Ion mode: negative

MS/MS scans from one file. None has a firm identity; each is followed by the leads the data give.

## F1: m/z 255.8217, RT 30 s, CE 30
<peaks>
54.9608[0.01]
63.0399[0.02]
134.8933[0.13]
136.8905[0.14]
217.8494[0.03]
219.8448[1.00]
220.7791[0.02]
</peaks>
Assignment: Likely inorganic or metal-containing ion.

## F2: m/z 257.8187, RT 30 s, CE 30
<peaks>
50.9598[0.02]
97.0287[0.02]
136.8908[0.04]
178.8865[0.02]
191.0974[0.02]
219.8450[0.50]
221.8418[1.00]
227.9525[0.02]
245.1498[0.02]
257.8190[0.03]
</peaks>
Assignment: Likely inorganic or metal-containing ion.

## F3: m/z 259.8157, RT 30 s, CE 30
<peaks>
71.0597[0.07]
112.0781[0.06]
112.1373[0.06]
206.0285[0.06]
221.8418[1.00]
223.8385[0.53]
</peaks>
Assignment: Likely inorganic or metal-containing ion.

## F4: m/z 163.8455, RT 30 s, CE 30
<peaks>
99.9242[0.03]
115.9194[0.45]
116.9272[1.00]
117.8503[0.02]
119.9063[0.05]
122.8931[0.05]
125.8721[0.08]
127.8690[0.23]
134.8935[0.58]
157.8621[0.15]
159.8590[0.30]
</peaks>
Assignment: Likely inorganic or metal-containing ion.

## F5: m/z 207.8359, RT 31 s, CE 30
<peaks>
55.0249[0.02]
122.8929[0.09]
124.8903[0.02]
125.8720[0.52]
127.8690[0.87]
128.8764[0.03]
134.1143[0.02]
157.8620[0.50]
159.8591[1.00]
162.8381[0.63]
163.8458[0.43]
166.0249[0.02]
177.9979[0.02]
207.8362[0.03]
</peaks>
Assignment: Likely inorganic or metal-containing ion.

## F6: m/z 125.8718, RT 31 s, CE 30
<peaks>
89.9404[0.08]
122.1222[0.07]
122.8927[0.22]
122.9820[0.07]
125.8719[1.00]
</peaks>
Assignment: Likely inorganic or metal-containing ion.

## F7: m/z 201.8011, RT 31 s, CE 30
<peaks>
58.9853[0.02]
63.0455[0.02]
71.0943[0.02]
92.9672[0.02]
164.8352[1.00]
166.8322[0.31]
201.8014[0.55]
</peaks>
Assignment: Likely inorganic or metal-containing ion.

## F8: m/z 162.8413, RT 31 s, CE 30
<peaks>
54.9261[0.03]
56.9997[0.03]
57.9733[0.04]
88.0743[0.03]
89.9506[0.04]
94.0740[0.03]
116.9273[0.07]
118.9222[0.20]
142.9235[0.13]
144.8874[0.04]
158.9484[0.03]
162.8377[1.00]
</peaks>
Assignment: Likely inorganic or metal-containing ion.

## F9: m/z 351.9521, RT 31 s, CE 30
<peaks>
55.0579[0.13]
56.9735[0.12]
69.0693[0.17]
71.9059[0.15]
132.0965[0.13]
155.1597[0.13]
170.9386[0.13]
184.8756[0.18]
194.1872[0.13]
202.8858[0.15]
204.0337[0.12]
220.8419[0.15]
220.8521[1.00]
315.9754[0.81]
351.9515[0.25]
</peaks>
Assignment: Likely inorganic or metal-containing ion.

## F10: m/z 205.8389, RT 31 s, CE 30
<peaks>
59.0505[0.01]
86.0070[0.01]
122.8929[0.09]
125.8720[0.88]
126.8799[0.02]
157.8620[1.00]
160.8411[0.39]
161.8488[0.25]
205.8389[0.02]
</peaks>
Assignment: Likely inorganic or metal-containing ion.

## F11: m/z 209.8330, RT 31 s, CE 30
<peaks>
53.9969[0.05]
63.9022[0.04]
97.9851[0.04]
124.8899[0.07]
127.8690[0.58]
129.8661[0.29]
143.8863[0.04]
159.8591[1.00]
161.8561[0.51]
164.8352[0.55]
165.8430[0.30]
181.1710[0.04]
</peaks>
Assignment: Likely inorganic or metal-containing ion.

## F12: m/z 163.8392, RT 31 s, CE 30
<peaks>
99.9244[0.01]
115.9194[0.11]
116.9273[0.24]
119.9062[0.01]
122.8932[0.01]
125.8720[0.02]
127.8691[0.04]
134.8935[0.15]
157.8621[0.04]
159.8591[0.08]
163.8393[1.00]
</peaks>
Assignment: Likely inorganic or metal-containing ion.

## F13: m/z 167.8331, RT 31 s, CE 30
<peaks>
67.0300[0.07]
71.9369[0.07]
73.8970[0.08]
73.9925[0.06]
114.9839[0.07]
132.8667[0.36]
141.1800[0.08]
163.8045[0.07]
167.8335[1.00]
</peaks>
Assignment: Likely inorganic or metal-containing ion.

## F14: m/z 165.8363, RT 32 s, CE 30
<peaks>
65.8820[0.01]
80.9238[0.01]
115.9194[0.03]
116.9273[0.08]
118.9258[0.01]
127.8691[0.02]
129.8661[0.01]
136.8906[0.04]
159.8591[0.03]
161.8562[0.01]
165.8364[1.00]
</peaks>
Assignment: Likely inorganic or metal-containing ion.

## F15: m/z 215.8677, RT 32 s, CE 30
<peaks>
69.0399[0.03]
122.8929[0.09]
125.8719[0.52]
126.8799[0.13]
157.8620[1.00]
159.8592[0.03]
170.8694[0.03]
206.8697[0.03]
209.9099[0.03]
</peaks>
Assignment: Likely inorganic or metal-containing ion.

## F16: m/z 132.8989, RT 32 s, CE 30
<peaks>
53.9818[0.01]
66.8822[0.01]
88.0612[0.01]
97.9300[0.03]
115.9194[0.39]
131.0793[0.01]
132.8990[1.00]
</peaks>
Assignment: Likely inorganic or metal-containing ion.
